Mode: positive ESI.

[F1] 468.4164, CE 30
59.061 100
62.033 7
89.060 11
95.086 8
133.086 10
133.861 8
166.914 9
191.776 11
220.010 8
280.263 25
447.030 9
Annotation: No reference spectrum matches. Formula: undetermined. By mass alone: 133.086 C6H13O3+, 95.086 C7H11+, 89.060 C4H9O2+.

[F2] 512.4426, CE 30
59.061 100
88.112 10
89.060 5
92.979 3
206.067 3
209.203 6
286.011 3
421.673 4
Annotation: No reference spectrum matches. Ranked ion formulas (unconfirmed): C29H58N3O4+ (score 0.59, explains 61%). The first would be C29H57N3O4 as [M+H]+. Under C29H58N3O4+: assigned ions: 88.112 C5H14N+, 59.061 C2H7N2+.

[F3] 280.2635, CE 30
55.055 39 (C4H7+)
57.071 33 (C4H9+)
67.055 47 (C5H7+)
69.071 73 (C5H9+)
81.070 100 (C6H9+ (loss of C12H25NO))
83.086 59 (C6H11+ (loss of C12H23NO))
95.086 89 (C7H11+ (loss of C11H23NO))
97.102 37 (C7H13+ (loss of C11H21NO))
109.102 58 (C8H13+ (loss of C10H21NO))
123.117 24 (C9H15+ (loss of C9H19NO))
133.101 30 (C10H13+ (loss of C8H21NO))
245.226 59
263.237 82
280.263 88 (C18H34NO+ (precursor))
Annotation: A weak lead: FA 18:2 amide, C18H33NO, [M+H]+.
